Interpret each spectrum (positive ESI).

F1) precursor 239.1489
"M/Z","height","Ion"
"89.0598","999","C4H9O2+ from *CCOCCO"
"133.0860","390","C6H13O3+ from *CCOCCOCCO"
"73.0287","102","C3H5O2+"
"195.1228","99","C8H19O5+ (loss of C2H4O)"
"239.1473","56","precursor"
"177.1121","47","C8H17O4+ from *CCOCCOCCOCCO"
"87.0441","36",""
"151.0967","35",""
"163.0759","32",""
"111.0805","31",""
"107.0705","29",""
"105.0335","26",""
"221.1533","23",""
"59.0497","22",""
"161.0964","21",""
"81.0702","21",""
-> Likely pentaethylene glycol, OCCOCCOCCOCCOCCO (C10H22O6, [M+H]+). Likely class: Organooxygen compounds. It comes off at 2.8 min.
Possible structures for C10H22O6 [M+H]+ (probability): pentaethylene glycol, OCCOCCOCCOCCOCCO, p=0.85; other, p=0.15

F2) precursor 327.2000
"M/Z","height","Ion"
"89.0597","999","C4H9O2+ from *CCOCCO"
"133.0859","510","C6H13O3+ from *CCOCCOCCO"
"73.0286","138","C3H5O2+"
"177.1121","121","C8H17O4+ from *CCOCCOCCOCCO"
"283.1747","109","C12H27O7+ (loss of C2H4O)"
"87.0442","62","C4H7O2+"
"327.2002","49","precursor"
"109.1012","44","C8H13+"
"95.0855","44","C7H11+"
"83.0856","37",""
"71.0858","35",""
"81.0698","33",""
"69.0700","32",""
"99.0804","31",""
"93.0699","29",""
"121.1011","27",""
"295.2266","24",""
"277.2149","24",""
"135.1167","23",""
"107.0856","23",""
"125.0963","22",""
"107.0703","22",""
"119.0857","20",""
"111.0807","20",""
-> Likely heptaethylene glycol, OCCOCCOCCOCCOCCOCCOCCO (C14H30O8, [M+H]+). Likely class: Organooxygen compounds. It comes off at 3.9 min.
Possible structures for C14H30O8 [M+H]+ (probability): heptaethylene glycol, OCCOCCOCCOCCOCCOCCOCCO, p=0.72; other, p=0.28

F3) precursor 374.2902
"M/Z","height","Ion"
"211.1693","999","C13H23O2+"
"311.2209","822","C18H31O4+ (loss of C2H9NO)"
"193.1588","587","C13H21O+"
"293.2105","569","C18H29O3+ (loss of C2H11NO2)"
"107.0856","289","C8H11+"
"127.1117","253","C8H15O+"
"175.1483","251","C13H19+"
"155.1068","231","C9H15O2+"
"275.2000","216","C18H27O2+ (loss of C2H13NO3)"
"105.0699","183","C8H9+"
"85.0648","151","C5H9O+"
"189.1273","150","C13H17O+"
"109.1012","145","C8H13+"
"125.0961","145","C8H13O+"
"99.0441","136","C5H7O2+"
"123.0804","136","C8H11O+"
"71.0494","113","C4H7O+"
"165.1275","110","C11H17O+"
"133.1012","105","C10H13+"
"95.0855","97","C7H11+"
"93.0699","96","C7H9+"
"169.1224","92","C10H17O2+"
"135.1168","89","C10H15+"
"147.1170","89","C11H15+"
"149.0962","87","C10H13O+"
"127.0755","83","C7H11O2+"
"312.2238","80",""
"257.1900","80","C18H25O+"
"119.0856","80","C9H11+"
"99.0804","79","C6H11O+"
"137.0961","77","C9H13O+"
"121.1012","75","C9H13+"
"59.0495","73","C3H7O+"
"151.1118","73","C10H15O+"
"109.0647","69","C7H9O+"
"153.0914","62","C9H13O2+"
-> Ion formula probably C20H40NO5+. A better scan would help confirm this. It comes off at 2.8 min.

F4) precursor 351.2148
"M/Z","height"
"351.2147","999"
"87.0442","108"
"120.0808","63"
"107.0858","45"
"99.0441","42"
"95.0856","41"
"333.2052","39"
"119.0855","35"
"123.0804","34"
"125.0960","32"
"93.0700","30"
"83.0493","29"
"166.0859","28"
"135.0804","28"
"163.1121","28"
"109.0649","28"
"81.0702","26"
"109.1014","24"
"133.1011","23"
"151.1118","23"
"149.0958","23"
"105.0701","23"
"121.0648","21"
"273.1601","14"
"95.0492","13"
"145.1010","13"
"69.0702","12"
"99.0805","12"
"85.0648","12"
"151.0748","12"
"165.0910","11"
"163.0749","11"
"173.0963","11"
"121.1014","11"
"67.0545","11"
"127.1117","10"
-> Neutral losses: H2O to 333.2052. Small ions: 151.1118 C10H15O+, 145.1010 C11H13+, 135.0804 C9H11O+, 133.1011 C10H13+, 127.1117 C8H15O+, 121.1014 C9H13+, 121.0648 C8H9O+, 120.0808 C8H10N+, 119.0855 C9H11+, 109.1014 C8H13+, 109.0649 C7H9O+, 107.0858 C8H11+, 105.0701 C8H9+, 99.0805 C6H11O+, 99.0441 C5H7O2+, 95.0856 C7H11+, 95.0492 C6H7O+, 93.0700 C7H9+, 87.0442 C4H7O2+, 85.0648 C5H9O+, 83.0493 C5H7O+, 81.0702 C6H9+, 69.0702 C5H9+, 67.0545 C5H7+. No confident formula. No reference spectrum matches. It comes off at 3.3 min.

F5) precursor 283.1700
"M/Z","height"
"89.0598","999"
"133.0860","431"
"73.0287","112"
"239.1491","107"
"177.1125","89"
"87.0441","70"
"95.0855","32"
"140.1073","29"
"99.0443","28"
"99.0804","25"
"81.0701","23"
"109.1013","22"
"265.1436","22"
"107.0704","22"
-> Small ions: 133.0860 C6H13O3+, 89.0598 C4H9O2+, 87.0441 C4H7O2+, 73.0287 C3H5O2+. No confident formula. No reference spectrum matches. It comes off at 3.2 min.

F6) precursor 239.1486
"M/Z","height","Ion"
"89.0597","999","C4H9O2+"
"133.0859","411","C6H13O3+"
"73.0286","124","C3H5O2+"
"105.0334","108","C7H5O+"
"195.1226","88","C8H19O5+ (loss of C2H4O)"
"163.0754","83",""
"59.0496","54","C3H7O+"
"239.1472","52","precursor"
"87.0441","35",""
"151.0966","35",""
"177.1123","34",""
"107.0703","28",""
-> [M+H]+ of C10H22O6; best candidate, uncertain: pentaethylene glycol, OCCOCCOCCOCCOCCO. It comes off at 3.6 min.
Possible structures for C10H22O6 [M+H]+ (probability): pentaethylene glycol, OCCOCCOCCOCCOCCO, p=0.66; other, p=0.34

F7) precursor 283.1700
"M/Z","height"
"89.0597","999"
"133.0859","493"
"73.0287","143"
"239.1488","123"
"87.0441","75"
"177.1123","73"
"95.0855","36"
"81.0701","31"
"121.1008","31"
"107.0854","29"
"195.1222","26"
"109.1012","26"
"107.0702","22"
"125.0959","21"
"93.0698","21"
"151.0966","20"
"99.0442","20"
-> Small ions: 133.0859 C6H13O3+, 89.0597 C4H9O2+, 87.0441 C4H7O2+, 73.0287 C3H5O2+. No confident formula. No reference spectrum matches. It comes off at 3.9 min.

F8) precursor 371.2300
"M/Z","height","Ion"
"89.0597","999","C4H9O2+"
"133.0859","532","C6H13O3+"
"73.0287","131","C3H5O2+"
"177.1123","114","C8H17O4+"
"327.2007","75","C14H31O8+ (loss of C2H4O)"
"87.0441","66","C4H7O2+"
"95.0855","47","C7H11+"
"97.1012","40",""
"81.0702","37",""
"125.0965","35",""
"83.0858","35",""
"107.0855","33",""
"371.2272","33","precursor"
"69.0702","28",""
"93.0698","26",""
"121.1013","24",""
"109.1012","24",""
"107.0703","23",""
"131.0699","22",""
"134.0896","21",""
-> [M+H]+ of C16H34O9; probably Octaethylene glycol, OCCOCCOCCOCCOCCOCCOCCOCCO or a near isomer. It comes off at 3.8 min.
Possible structures for C16H34O9 [M+H]+ (probability): Octaethylene glycol, OCCOCCOCCOCCOCCOCCOCCOCCO, p=0.45; other, p=0.55

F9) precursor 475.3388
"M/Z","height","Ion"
"475.3391","999","precursor"
"89.0598","244",""
"133.0860","145",""
"59.0496","96","C3H7O+"
"71.0494","78","C4H7O+"
"99.0441","70","C5H7O2+"
"107.0857","69","C8H11+"
"125.0960","65","C8H13O+"
"95.0856","63","C7H11+"
"109.1012","61","C8H13+"
"121.1011","52","C9H13+"
"81.0701","51","C6H9+"
"83.0493","46","C5H7O+"
"85.0648","44","C5H9O+"
"119.0857","40","C9H11+"
"109.0647","40","C7H9O+"
"133.1012","39","C10H13+"
"123.0802","38","C8H11O+"
"97.0648","37","C6H9O+"
"177.1124","36",""
"145.1015","35","C11H13+"
"149.0961","33","C10H13O+"
"165.0909","33","C10H13O2+"
"93.0698","33","C7H9+"
"135.0803","33","C9H11O+"
"167.1066","32","C10H15O2+"
"95.0491","32","C6H7O+"
"173.1328","31","C13H17+"
"87.0441","31","C4H7O2+"
"111.0802","30","C7H11O+"
"151.1117","29","C10H15O+"
"127.0755","28","C7H11O2+"
"143.1065","28","C8H15O2+"
"135.1165","26","C10H15+"
"105.0700","26","C8H9+"
"83.0858","17","C6H11+"
-> Ion formula probably C29H47O5+. This ion alone may not settle the call. It comes off at 3.2 min.

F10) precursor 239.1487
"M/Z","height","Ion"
"89.0597","999","C4H9O2+"
"133.0859","373","C6H13O3+"
"73.0286","153","C3H5O2+"
"195.1227","114","C8H19O5+ (loss of C2H4O)"
"163.0753","79",""
"105.0335","78","C7H5O+"
"239.1476","62","precursor"
"59.0496","43","C3H7O+"
"107.0704","38",""
"151.0966","35",""
"87.0440","34",""
"95.0855","25",""
"177.1136","24",""
-> [M+H]+ of C10H22O6; probably pentaethylene glycol, OCCOCCOCCOCCOCCO or a near isomer. Likely class: Organooxygen compounds. It comes off at 3.9 min.
Possible structures for C10H22O6 [M+H]+ (probability): pentaethylene glycol, OCCOCCOCCOCCOCCO, p=0.43; other, p=0.57

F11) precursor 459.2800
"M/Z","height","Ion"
"89.0597","999","C4H9O2+"
"133.0859","523","C6H13O3+"
"73.0286","122","C3H5O2+"
"177.1123","101","C8H17O4+"
"87.0440","77","C4H7O2+"
"163.0751","47","C10H11O2+"
"99.0440","37",""
"109.1012","37",""
"125.0958","36",""
"81.0702","35",""
"447.3484","32",""
"107.0702","30",""
"95.0855","28",""
"107.0853","27",""
"121.1011","22",""
"93.0699","22",""
"109.0648","22",""
"123.0803","21",""
"95.0493","20",""
-> [M+H]+ of C20H42O11; best candidate, uncertain: decaethylene glycol, OCCOCCOCCOCCOCCOCCOCCOCCOCCOCCO. It comes off at 3.6 min.
Possible structures for C20H42O11 [M+H]+ (probability): decaethylene glycol, OCCOCCOCCOCCOCCOCCOCCOCCOCCOCCO, p=0.65; other, p=0.35

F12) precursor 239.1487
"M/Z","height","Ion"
"89.0597","999","C4H9O2+"
"133.0859","379","C6H13O3+"
"105.0335","149","C7H5O+"
"163.0755","133",""
"73.0286","127","C3H5O2+"
"195.1228","97","C8H19O5+ (loss of C2H4O)"
"59.0496","82","C3H7O+"
"239.1490","49","precursor"
"151.0967","34",""
"177.1119","33",""
"87.0441","33",""
"107.0704","32",""
-> [M+H]+ of C10H22O6; best candidate, uncertain: pentaethylene glycol, OCCOCCOCCOCCOCCO. Likely class: Organooxygen compounds. It comes off at 3.4 min.
Possible structures for C10H22O6 [M+H]+ (probability): pentaethylene glycol, OCCOCCOCCOCCOCCO, p=0.66; other, p=0.34

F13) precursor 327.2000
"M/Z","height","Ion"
"89.0597","999","C4H9O2+ from *CCOCCO"
"133.0859","537","C6H13O3+ from *CCOCCOCCO"
"186.1487","137",""
"177.1122","135","C8H17O4+ from *CCOCCOCCOCCO"
"73.0287","131","C3H5O2+"
"283.1748","122","C12H27O7+ (loss of C2H4O)"
"81.0700","96","C6H9+"
"95.0856","83","C7H11+"
"109.1012","80","C8H13+"
"142.1589","77",""
"121.1011","75","C9H13+"
"93.0699","72","C7H9+"
"277.2165","68",""
"87.0441","66","C4H7O2+"
"69.0702","65","C5H9+"
"107.0854","62","C8H11+"
"67.0545","58","C5H7+"
"125.0960","57","C8H13O+"
"291.1944","55",""
"135.1168","52","C10H15+"
"327.2014","50","precursor"
"119.0853","47","C9H11+"
"147.1166","46","C11H15+"
"137.0961","44","C9H13O+"
"99.0804","43","C6H11O+"
"163.1120","42","C11H15O+"
"123.0803","42","C8H11O+"
"71.0858","42","C5H11+"
"79.0542","41","C6H7+"
"97.0647","39",""
"273.1835","36",""
"105.0699","35",""
"97.1014","35",""
"155.1062","35",""
"154.1226","34",""
"276.1956","33",""
-> Likely heptaethylene glycol, OCCOCCOCCOCCOCCOCCOCCO (C14H30O8, [M+H]+). A better scan would help confirm this. It comes off at 3.5 min.
Possible structures for C14H30O8 [M+H]+ (probability): heptaethylene glycol, OCCOCCOCCOCCOCCOCCOCCO, p=0.73; other, p=0.27

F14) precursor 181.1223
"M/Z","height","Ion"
"181.1223","999","precursor"
"105.0335","270",""
"135.1168","224","C10H15+ (loss of CH2O2)"
"163.1118","201","C11H15O+ (loss of H2O)"
"107.0855","119","C8H11+ (loss of C3H6O2)"
"121.1012","96","C9H13+ (loss of C2H4O2)"
"56.9652","66",""
"145.1012","65","C11H13+ (loss of 2 H2O)"
"95.0856","65","C7H11+ (loss of C4H6O2)"
"93.0699","57","C7H9+ (loss of C4H8O2)"
"79.0544","52","C6H7+"
"125.0598","51","C7H9O2+ (loss of C4H8)"
"106.0369","49",""
"123.0441","47","C7H7O2+ (loss of C4H10)"
"139.0753","37","C8H11O2+ (loss of C3H6)"
"121.0650","35","C8H9O+ (loss of C3H8O)"
"133.0173","35",""
"81.0700","35","C6H9+"
"95.0491","35","C6H7O+ (loss of C5H10O)"
"83.0493","33","C5H7O+ (loss of C6H10O)"
"111.0805","33","C7H11O+ (loss of C4H6O)"
"123.0806","26","C8H11O+ (loss of C3H6O)"
"111.9685","24",""
"67.0546","22","C5H7+"
"59.0496","22","C3H7O+"
"119.0856","20","C9H11+ (loss of C2H6O2)"
"151.0276","20",""
"135.0807","19","C9H11O+ (loss of C2H6O)"
"97.0650","17","C6H9O+ (loss of C5H8O)"
"55.0184","16","C3H3O+"
"153.1274","16","C10H17O+ (loss of CO)"
"116.9718","15",""
"69.0702","15","C5H9+"
"57.0704","14","C4H9+"
"164.1152","14",""
"163.0755","14",""
-> Composition C11H17O2+; not identified further. It comes off at 3.1 min.

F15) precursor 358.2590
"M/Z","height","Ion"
"209.1175","999",""
"295.1900","751","C17H27O4+ (loss of C2H9NO)"
"95.0856","313","C7H11+"
"81.0700","256","C6H9+"
"127.1120","250","C8H15O+"
"107.0854","235","C8H11+"
"109.1012","220","C8H13+"
"165.0909","204","C10H13O2+"
"155.1064","203","C9H15O2+"
"277.1790","191","C17H25O3+ (loss of C2H11NO2)"
"93.0699","191","C7H9+"
"121.1013","184","C9H13+"
"323.1851","182",""
"200.1646","152","C11H22NO2+"
"163.1118","151","C11H15O+"
"123.0801","149","C8H11O+"
"125.0599","144","C7H9O2+"
"125.0961","143","C8H13O+"
"179.1062","143","C11H15O2+"
"358.2598","140","precursor"
"137.0961","137","C9H13O+"
"99.0441","137","C5H7O2+"
"191.1062","133","C12H15O2+"
"305.1742","133",""
"153.0908","129","C9H13O2+"
"95.0491","120","C6H7O+"
"151.1118","118","C10H15O+"
"341.0476","117",""
"97.0648","116","C6H9O+"
"141.0910","116","C8H13O2+"
"99.0805","115","C6H11O+"
"69.0702","114","C5H9+"
"127.0754","112","C7H11O2+"
"135.1169","110","C10H15+"
"198.1854","107","C12H24NO+"
"149.0959","107","C10H13O+"
-> Ion formula probably C19H36NO5+. It comes off at 2.9 min.

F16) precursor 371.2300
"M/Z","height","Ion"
"89.0597","999","C4H9O2+"
"133.0859","507","C6H13O3+"
"73.0286","136","C3H5O2+"
"177.1122","120","C8H17O4+"
"327.2012","62","C14H31O8+ (loss of C2H4O)"
"87.0440","53","C4H7O2+"
"84.0809","48",""
"81.0701","27",""
"93.0699","25",""
"95.0856","24",""
"107.0702","23",""
"371.2268","22","precursor"
-> [M+H]+ of C16H34O9; probably Octaethylene glycol, OCCOCCOCCOCCOCCOCCOCCOCCO or a near isomer. It comes off at 4.0 min.
Possible structures for C16H34O9 [M+H]+ (probability): Octaethylene glycol, OCCOCCOCCOCCOCCOCCOCCOCCO, p=0.46; other, p=0.54

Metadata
Source given for the study: environmental samples
Instrument: Q Exactive
Preparation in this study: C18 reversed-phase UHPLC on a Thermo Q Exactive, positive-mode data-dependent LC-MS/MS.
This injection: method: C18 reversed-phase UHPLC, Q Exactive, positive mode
Project: EMP 500 Metabolomics
